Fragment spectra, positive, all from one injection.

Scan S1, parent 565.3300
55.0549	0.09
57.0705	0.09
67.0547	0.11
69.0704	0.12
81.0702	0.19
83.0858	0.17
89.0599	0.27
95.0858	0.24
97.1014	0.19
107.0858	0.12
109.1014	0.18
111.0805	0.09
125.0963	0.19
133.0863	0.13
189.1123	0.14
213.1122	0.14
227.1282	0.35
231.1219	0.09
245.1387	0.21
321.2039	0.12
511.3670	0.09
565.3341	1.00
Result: Fragments with one fitting formula: 133.0863 C6H13O3+, 111.0805 C7H11O+, 109.1014 C8H13+, 107.0858 C8H11+, 97.1014 C7H13+, 95.0858 C7H11+, 89.0599 C4H9O2+, 83.0858 C6H11+, 81.0702 C6H9+, 69.0704 C5H9+, 67.0547 C5H7+, 57.0705 C4H9+, 55.0549 C4H7+. Commonly read as 133.0863 (polyethylene glycol unit), 89.0599 (polyethylene glycol unit), though other structures fit. Formula: undetermined. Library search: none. Retention time: 309 s.

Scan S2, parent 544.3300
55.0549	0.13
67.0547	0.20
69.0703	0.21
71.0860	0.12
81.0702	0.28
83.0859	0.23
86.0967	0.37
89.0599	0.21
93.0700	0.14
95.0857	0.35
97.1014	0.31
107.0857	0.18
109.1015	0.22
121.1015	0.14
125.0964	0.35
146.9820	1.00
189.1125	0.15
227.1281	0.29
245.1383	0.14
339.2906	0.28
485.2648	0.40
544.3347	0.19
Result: Fragments with one fitting formula: 109.1015 C8H13+, 107.0857 C8H11+, 97.1014 C7H13+, 95.0857 C7H11+, 93.0700 C7H9+, 89.0599 C4H9O2+, 86.0967 C5H12N+, 83.0859 C6H11+, 81.0702 C6H9+, 71.0860 C5H11+, 69.0703 C5H9+, 67.0547 C5H7+, 55.0549 C4H7+. Commonly read as 89.0599 (polyethylene glycol unit), 86.0967 (leucine or isoleucine immonium), though other structures fit. Formula: undetermined. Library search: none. Retention time: 310 s.

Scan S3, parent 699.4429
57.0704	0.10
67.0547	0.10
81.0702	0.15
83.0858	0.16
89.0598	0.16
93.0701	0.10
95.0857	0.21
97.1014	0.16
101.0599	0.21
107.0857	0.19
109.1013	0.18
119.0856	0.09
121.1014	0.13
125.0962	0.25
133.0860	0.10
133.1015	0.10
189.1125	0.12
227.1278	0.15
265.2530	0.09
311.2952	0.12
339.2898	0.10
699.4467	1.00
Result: Fragments with one fitting formula: 133.1015 C10H13+, 133.0860 C6H13O3+, 119.0856 C9H11+, 109.1013 C8H13+, 107.0857 C8H11+, 101.0599 C5H9O2+, 97.1014 C7H13+, 95.0857 C7H11+, 93.0701 C7H9+, 89.0598 C4H9O2+, 83.0858 C6H11+, 81.0702 C6H9+, 67.0547 C5H7+, 57.0704 C4H9+. Commonly read as 133.0860 (polyethylene glycol unit), 89.0598 (polyethylene glycol unit), though other structures fit. Formula candidates: C36H63N2O11+, score 0.28. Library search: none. Retention time: 310 s.

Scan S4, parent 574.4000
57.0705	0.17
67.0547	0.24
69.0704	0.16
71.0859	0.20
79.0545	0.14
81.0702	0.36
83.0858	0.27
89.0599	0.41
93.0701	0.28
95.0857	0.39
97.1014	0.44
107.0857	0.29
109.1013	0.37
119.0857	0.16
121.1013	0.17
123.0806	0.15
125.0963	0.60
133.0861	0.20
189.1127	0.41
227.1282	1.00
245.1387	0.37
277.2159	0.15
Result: Fragments with one fitting formula: 133.0861 C6H13O3+, 119.0857 C9H11+, 109.1013 C8H13+, 107.0857 C8H11+, 97.1014 C7H13+, 95.0857 C7H11+, 93.0701 C7H9+, 89.0599 C4H9O2+, 83.0858 C6H11+, 81.0702 C6H9+, 79.0545 C6H7+, 71.0859 C5H11+, 69.0704 C5H9+, 67.0547 C5H7+, 57.0705 C4H9+. Commonly read as 133.0861 (polyethylene glycol unit), 89.0599 (polyethylene glycol unit), though other structures fit. Formula: undetermined. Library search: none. Retention time: 310 s.

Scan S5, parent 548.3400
57.0705	0.41 C4H9+
67.0547	0.21 C5H7+
81.0702	0.22 C6H9+
83.0858	0.48 C6H11+
95.0857	0.26 C7H11+
97.1014	0.37 C7H13+
109.1014	0.30 C8H13+
111.0806	0.27 C7H11O+
125.0963	0.55
127.1120	0.28 C8H15O+
143.0705	0.23 C7H11O3+
175.0969	0.39 C8H15O4+
189.1125	0.44 C9H17O4+
199.0967	0.20 C10H15O4+
201.1488	0.32 C11H21O3+
213.1125	0.73 C11H17O4+
227.1283	1.00 C12H19O4+
245.1387	0.20 C12H21O5+
343.2122	0.30 C18H31O6+
357.2279	0.32 C19H33O6+
371.2436	0.20 C20H35O6+
513.3019	0.19
Result: Tentatively CCCCCCCC(=O)OCC(COC(=O)CCC(=O)OC(C)CC(=O)O)OC(=O)CCCCCCC or a related isomer (C27H46O10, [M+NH4]+). Retention time: 311 s.

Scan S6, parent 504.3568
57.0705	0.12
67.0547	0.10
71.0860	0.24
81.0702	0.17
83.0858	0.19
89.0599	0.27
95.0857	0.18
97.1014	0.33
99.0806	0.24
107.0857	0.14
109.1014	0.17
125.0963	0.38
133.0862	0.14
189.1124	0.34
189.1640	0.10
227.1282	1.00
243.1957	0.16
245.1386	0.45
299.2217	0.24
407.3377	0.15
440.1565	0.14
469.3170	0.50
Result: Fragments with one fitting formula: 133.0862 C6H13O3+, 109.1014 C8H13+, 107.0857 C8H11+, 99.0806 C6H11O+, 97.1014 C7H13+, 95.0857 C7H11+, 89.0599 C4H9O2+, 83.0858 C6H11+, 81.0702 C6H9+, 71.0860 C5H11+, 67.0547 C5H7+, 57.0705 C4H9+. Commonly read as 89.0599 (polyethylene glycol unit), though other structures fit. Formula: undetermined. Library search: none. Retention time: 311 s.

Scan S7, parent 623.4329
69.0703	0.39 C5H9+
81.0702	0.66 C6H9+
83.0858	0.58 C6H11+
93.0701	0.42 C7H9+
95.0857	0.96 C7H11+
105.0701	0.52 C8H9+
107.0858	0.73 C8H11+
109.1014	0.69 C8H13+
119.0857	0.47 C9H11+
121.1013	0.42
133.1014	0.45 C10H13+
135.1171	0.39 C10H15+
137.1327	0.86 C10H17+
147.1171	0.35 C11H15+
155.1433	0.52 C10H19O+
175.1485	0.35 C13H19+
215.1438	0.56 C15H19O+
229.1592	0.36 C16H21O+
241.1592	0.35 C17H21O+
435.3268	0.59 C30H43O2+
605.4214	0.40 C39H57O5+ (H2O lost)
623.4338	1.00 C39H59O6+ (precursor)
Result: Ion formula probably C39H59O6+. Retention time: 311 s.

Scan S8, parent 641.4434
57.0704	0.19 C4H9+
69.0703	0.18 C5H9+
81.0702	0.36 C6H9+
83.0858	0.18 C6H11+
93.0701	0.14 C7H9+
95.0857	0.68 C7H11+
97.1014	0.13 C7H13+
105.0700	0.13 C8H9+
107.0857	0.25 C8H11+
109.1014	0.28 C8H13+
119.0858	0.12 C9H11+
121.1013	0.16
133.1012	0.12 C10H13+
137.1327	1.00 C10H17+
155.1434	0.22 C10H19O+
173.0964	0.11 C12H13O+
229.1592	0.21 C16H21O+
241.1592	0.18 C17H21O+
281.1903	0.12 C20H25O+
435.3267	0.22 C30H43O2+
561.3983	0.31
623.4322	0.22 C39H59O6+ (H2O lost)
Result: Ion formula probably C39H61O7+. This ion alone may not settle the call. Retention time: 312 s.

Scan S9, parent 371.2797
57.0705	0.52 C4H9+
67.0547	0.51 C5H7+
69.0703	0.30 C5H9+
81.0702	0.91 C6H9+
83.0858	0.23 C6H11+
93.0701	0.21 C7H9+
95.0857	1.00 C7H11+
97.1014	0.28 C7H13+
107.0857	0.21 C8H11+
109.1014	0.68 C8H13+
121.1014	0.30
123.1170	0.34 C9H15+
125.0963	0.20
127.1119	0.24 C8H15O+
135.1170	0.30 C10H15+
137.1327	0.15 C10H17+
169.1226	0.73 C10H17O2+
183.1383	0.30 C11H19O2+
251.2375	0.15 C17H31O+
279.2319	0.67 C18H31O2+ (C3H8O3 lost)
353.2695	0.71 C21H37O4+ (H2O lost)
371.2782	0.60 C21H39O5+ (precursor)
Result: Tentatively the lipid MG 18:2;O (C21H38O5, [M+H]+). Retention time: 312 s.

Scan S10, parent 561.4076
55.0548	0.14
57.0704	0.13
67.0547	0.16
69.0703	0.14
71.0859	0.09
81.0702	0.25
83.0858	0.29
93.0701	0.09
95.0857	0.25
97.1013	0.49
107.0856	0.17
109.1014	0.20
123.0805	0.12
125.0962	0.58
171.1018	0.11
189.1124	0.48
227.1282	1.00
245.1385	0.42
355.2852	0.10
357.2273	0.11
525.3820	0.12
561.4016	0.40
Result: Fragments with one fitting formula: 171.1018 C9H15O3+, 109.1014 C8H13+, 107.0856 C8H11+, 97.1013 C7H13+, 95.0857 C7H11+, 93.0701 C7H9+, 83.0858 C6H11+, 81.0702 C6H9+, 71.0859 C5H11+, 69.0703 C5H9+, 67.0547 C5H7+, 57.0704 C4H9+, 55.0548 C4H7+. Formula: undetermined. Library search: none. Retention time: 312 s.

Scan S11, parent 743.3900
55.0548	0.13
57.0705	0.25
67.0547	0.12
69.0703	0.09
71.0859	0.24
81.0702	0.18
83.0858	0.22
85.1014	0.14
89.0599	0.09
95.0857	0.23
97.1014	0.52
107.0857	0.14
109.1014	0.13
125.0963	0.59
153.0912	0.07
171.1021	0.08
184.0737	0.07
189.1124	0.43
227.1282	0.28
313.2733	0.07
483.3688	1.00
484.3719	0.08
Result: Fragments with one fitting formula: 171.1021 C9H15O3+, 109.1014 C8H13+, 107.0857 C8H11+, 97.1014 C7H13+, 95.0857 C7H11+, 89.0599 C4H9O2+, 85.1014 C6H13+, 83.0858 C6H11+, 81.0702 C6H9+, 71.0859 C5H11+, 69.0703 C5H9+, 67.0547 C5H7+, 57.0705 C4H9+, 55.0548 C4H7+. Formula candidates: C30H63O20+, score 0.18. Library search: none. Retention time: 313 s.

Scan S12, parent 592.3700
57.0705	0.25 C4H9+
69.0703	0.04 C5H9+
71.0860	0.23 C5H11+
73.0652	0.06 C4H9O+
83.0858	0.04 C6H11+
85.1014	0.19 C6H13+
87.0443	0.07 C4H7O2+
89.0599	1.00 C4H9O2+
97.1013	0.08 C7H13+
117.0911	0.06 C6H13O2+
125.0962	0.05
133.0861	0.51 C6H13O3+
177.1125	0.17 C8H17O4+
227.1282	0.05 C12H19O4+
257.2480	0.06 C16H33O2+
301.2731	0.05 C18H37O3+
327.2013	0.07 C14H31O8+
447.3488	0.05 C25H51O4S+
495.3897	0.24 C26H55O8+ (H3NO3S lost)
512.4166	0.06
Result: Tentatively CCCCCCCCCCCCOCCOCCOCCOCCOCCOCCOCCOS(=O)(=O)O or a related isomer (C26H54O11S, [M+NH4]+). Likely class: Organic sulfuric acids and derivatives. Retention time: 313 s.
Ranked candidates for C26H54O11S [M+NH4]+: CCCCCCCCCCCCOCCOCCOCCOCCOCCOCCOCCOS(=O)(=O)O, p=0.54; other, p=0.46

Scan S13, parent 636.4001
57.0704	0.25 C4H9+
71.0859	0.24 C5H11+
73.0652	0.07 C4H9O+
85.1014	0.18 C6H13+
87.0442	0.05 C4H7O2+
89.0599	1.00 C4H9O2+
97.1014	0.05 C7H13+
117.0912	0.06 C6H13O2+
133.0861	0.52 C6H13O3+
177.1125	0.16 C8H17O4+
257.2475	0.07 C16H33O2+
301.2728	0.05 C18H37O3+
371.2281	0.05 C16H35O9+
447.3479	0.04
539.4158	0.16 C28H59O9+ (H3NO3S lost)
556.4434	0.07
Result: Likely formula C28H58O12S ([M+NH4]+, ion C28H62NO12S+). Likely class: Organic sulfuric acids and derivatives. Retention time: 313 s.
Ranked candidates for C28H58O12S [M+NH4]+: CCCCCCCCCCCCOCCOCCOCCOCCOCCOCCOCCOCCOS(=O)(=O)O, p=0.50; other, p=0.50

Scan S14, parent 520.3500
55.0548	0.09 C4H7+
67.0547	0.08 C5H7+
69.0703	0.06 C5H9+
71.0859	0.27 C5H11+
81.0702	0.09 C6H9+
83.0857	0.16 C6H11+
89.0599	0.11 C4H9O2+
95.0857	0.07 C7H11+
97.1013	0.37 C7H13+
99.0806	0.40 C6H11O+
107.0857	0.14 C8H11+
109.1014	0.07 C8H13+
125.0963	0.55
143.1068	0.11 C8H15O2+
171.1020	0.10 C9H15O3+
189.1124	0.42 C9H17O4+
213.1126	0.10 C11H17O4+
227.1282	1.00 C12H19O4+
245.1386	0.38 C12H21O5+
315.2168	0.18 C17H31O5+
467.3365	0.08
485.3109	0.43 C26H45O8+ (H2O + NH3 lost)
Result: Likely formula C26H46O9 ([M+NH4]+, ion C26H50NO9+). Retention time: 314 s.

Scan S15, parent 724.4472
57.0705	0.25 C4H9+
69.0703	0.04 C5H9+
71.0859	0.24 C5H11+
73.0652	0.08 C4H9O+
85.1014	0.18 C6H13+
87.0443	0.08 C4H7O2+
89.0599	1.00 C4H9O2+
95.0857	0.05 C7H11+
97.1013	0.06 C7H13+
107.0857	0.04 C8H11+
117.0912	0.08 C6H13O2+
125.0963	0.04
133.0861	0.49 C6H13O3+
177.1125	0.15 C8H17O4+
184.0736	0.06
227.1276	0.04 C12H19O4+
257.2476	0.07 C16H33O2+
301.2735	0.04 C18H37O3+
361.2746	0.04 C23H37O3+
447.3479	0.05
627.4691	0.06 C32H67O11+ (H3NO3S lost)
644.4958	0.07
Result: Tentatively CCCCCCCCCCCCOCCOCCOCCOCCOCCOCCOCCOCCOCCOCCOS(=O)(=O)O or a related isomer (C32H66O14S, [M+NH4]+). Likely class: Organic sulfuric acids and derivatives. Retention time: 314 s.
Ranked candidates for C32H66O14S [M+NH4]+: CCCCCCCCCCCCOCCOCCOCCOCCOCCOCCOCCOCCOCCOCCOS(=O)(=O)O, p=0.59; other, p=0.41

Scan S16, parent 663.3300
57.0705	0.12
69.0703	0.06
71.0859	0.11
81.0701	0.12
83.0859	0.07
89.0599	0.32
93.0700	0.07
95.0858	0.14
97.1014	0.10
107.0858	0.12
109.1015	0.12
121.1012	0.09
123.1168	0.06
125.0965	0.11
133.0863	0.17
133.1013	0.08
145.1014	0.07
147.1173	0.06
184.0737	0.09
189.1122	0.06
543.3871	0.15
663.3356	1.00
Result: Fragments with one fitting formula: 147.1173 C11H15+, 145.1014 C11H13+, 133.1013 C10H13+, 133.0863 C6H13O3+, 123.1168 C9H15+, 109.1015 C8H13+, 107.0858 C8H11+, 97.1014 C7H13+, 95.0858 C7H11+, 93.0700 C7H9+, 89.0599 C4H9O2+, 83.0859 C6H11+, 81.0701 C6H9+, 71.0859 C5H11+, 69.0703 C5H9+, 57.0705 C4H9+. Commonly read as 133.0863 (polyethylene glycol unit), 89.0599 (polyethylene glycol unit), though other structures fit. Formula: undetermined. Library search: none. Retention time: 314 s.

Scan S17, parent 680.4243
57.0705	0.27 C4H9+
69.0703	0.05 C5H9+
71.0860	0.25 C5H11+
73.0651	0.08 C4H9O+
81.0701	0.05 C6H9+
83.0858	0.06 C6H11+
85.1014	0.19 C6H13+
87.0442	0.07 C4H7O2+
89.0599	1.00 C4H9O2+
95.0857	0.07 C7H11+
97.1015	0.07 C7H13+
107.0857	0.07 C8H11+
117.0913	0.07 C6H13O2+
121.1013	0.05
133.0861	0.52 C6H13O3+
177.1125	0.16 C8H17O4+
184.0736	0.14 C9H12O4+•
223.1330	0.06 C13H19O3+
257.2480	0.07 C16H33O2+
447.3475	0.05
583.4431	0.10 C30H63O10+ (H3NO3S lost)
600.4697	0.07
Result: Tentatively CCCCCCCCCCCCOCCOCCOCCOCCOCCOCCOCCOCCOCCOS(=O)(=O)O or a related isomer (C30H62O13S, [M+NH4]+). Likely class: Organic sulfuric acids and derivatives. Retention time: 315 s.
Ranked candidates for C30H62O13S [M+NH4]+: CCCCCCCCCCCCOCCOCCOCCOCCOCCOCCOCCOCCOCCOS(=O)(=O)O, p=0.54; other, p=0.46

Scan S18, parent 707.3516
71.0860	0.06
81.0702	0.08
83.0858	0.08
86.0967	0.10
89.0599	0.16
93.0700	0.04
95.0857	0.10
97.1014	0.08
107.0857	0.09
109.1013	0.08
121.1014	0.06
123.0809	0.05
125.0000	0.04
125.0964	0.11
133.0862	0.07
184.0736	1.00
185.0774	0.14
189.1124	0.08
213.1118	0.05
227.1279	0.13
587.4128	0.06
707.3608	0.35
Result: Fragments with one fitting formula: 133.0862 C6H13O3+, 109.1013 C8H13+, 107.0857 C8H11+, 97.1014 C7H13+, 95.0857 C7H11+, 89.0599 C4H9O2+, 86.0967 C5H12N+, 83.0858 C6H11+, 81.0702 C6H9+, 71.0860 C5H11+. Commonly read as 89.0599 (polyethylene glycol unit), though other structures fit. Formula: undetermined. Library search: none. Retention time: 315 s.

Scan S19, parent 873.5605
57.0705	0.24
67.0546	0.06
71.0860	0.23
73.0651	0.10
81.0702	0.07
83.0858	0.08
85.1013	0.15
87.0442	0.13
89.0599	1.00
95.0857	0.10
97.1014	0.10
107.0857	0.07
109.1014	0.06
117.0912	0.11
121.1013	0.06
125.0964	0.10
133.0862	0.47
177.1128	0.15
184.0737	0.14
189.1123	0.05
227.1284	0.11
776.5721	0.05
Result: Fragments with one fitting formula: 133.0862 C6H13O3+, 117.0912 C6H13O2+, 109.1014 C8H13+, 107.0857 C8H11+, 97.1014 C7H13+, 95.0857 C7H11+, 89.0599 C4H9O2+, 87.0442 C4H7O2+, 85.1013 C6H13+, 83.0858 C6H11+, 81.0702 C6H9+, 73.0651 C4H9O+, 71.0860 C5H11+, 67.0546 C5H7+, 57.0705 C4H9+. Commonly read as 133.0862 (polyethylene glycol unit), 89.0599 (polyethylene glycol unit), though other structures fit. Formula: undetermined. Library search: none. Retention time: 315 s.

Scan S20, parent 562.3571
55.0548	0.15 C4H7+
57.0704	0.32 C4H9+
67.0547	0.13 C5H7+
83.0858	0.47 C6H11+
97.1013	0.38 C7H13+
107.0856	0.14 C8H11+
109.1013	0.14 C8H13+
111.0806	0.29 C7H11O+
125.0963	0.60
127.1119	0.23 C8H15O+
157.0862	0.22 C8H13O3+
171.1020	0.12 C9H15O3+
175.0968	0.45 C8H15O4+
189.1123	0.52 C9H17O4+
213.1124	0.77 C11H17O4+
227.1282	1.00 C12H19O4+
245.1382	0.14 C12H21O5+
357.2278	0.46 C19H33O6+
371.2434	0.42 C20H35O6+
383.2070	0.43
401.2176	0.38 C20H33O8+
527.3200	0.26 C28H47O9+ (H2O + NH3 lost)
Result: Ion formula probably C28H52NO10+. Retention time: 316 s.

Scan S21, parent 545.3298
57.0705	0.54 C4H9+
67.0547	0.28 C5H7+
81.0702	0.39 C6H9+
83.0858	0.77 C6H11+
89.0599	0.51 C4H9O2+
95.0857	0.32 C7H11+
97.1014	0.64 C7H13+
107.0857	0.33 C8H11+
109.1014	0.33 C8H13+
111.0806	0.49 C7H11O+
125.0963	0.96
127.1118	0.34 C8H15O+
133.0861	0.30 C6H13O3+
157.0863	0.26 C8H13O3+
175.0968	0.50 C8H15O4+
189.1124	0.74 C9H17O4+
213.1124	0.67 C11H17O4+
227.1282	1.00 C12H19O4+
357.2279	0.35 C19H33O6+
371.2437	0.39 C20H35O6+
383.2070	0.36 C20H31O7+
401.2177	0.34 C20H33O8+
Result: Ion formula probably C28H49O10+. Retention time: 316 s.

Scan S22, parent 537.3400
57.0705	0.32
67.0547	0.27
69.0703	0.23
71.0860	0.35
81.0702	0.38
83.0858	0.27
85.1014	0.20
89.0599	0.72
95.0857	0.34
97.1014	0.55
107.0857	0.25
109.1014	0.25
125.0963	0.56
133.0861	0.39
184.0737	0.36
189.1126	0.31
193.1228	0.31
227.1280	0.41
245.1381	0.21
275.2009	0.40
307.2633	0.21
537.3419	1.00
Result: Formula candidates: C30H49O8+, score 0.54; C25H49N2O10+, score 0.20; C28H50NaO8+, score 0.15. The first would be C30H48O8 as [M+H]+. If C30H49O8+: peaks explained: 307.2633 C20H35O2+, 275.2009 C18H27O2+, 245.1381 C12H21O5+, 227.1280 C12H19O4+, 193.1228 C12H17O2+, 189.1126 C9H17O4+, 109.1014 C8H13+, 107.0857 C8H11+, 97.1014 C7H13+, 95.0857 C7H11+, 85.1014 C6H13+, 83.0858 C6H11+, 81.0702 C6H9+, 71.0860 C5H11+, 69.0703 C5H9+, 67.0547 C5H7+, 57.0705 C4H9+. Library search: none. Retention time: 316 s.

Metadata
Organism: Homo sapiens
MS platform: Q Exactive
Study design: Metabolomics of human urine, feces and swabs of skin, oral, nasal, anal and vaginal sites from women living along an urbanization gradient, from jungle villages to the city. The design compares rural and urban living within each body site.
Method: C18 positive ESI, Q Exactive
Extract: ethanol-water (9:1)
Clinical group: healthy
Material: vagina
Project: Amerindians UrbanizationGradient
Tags: feces, urine, skin, urban
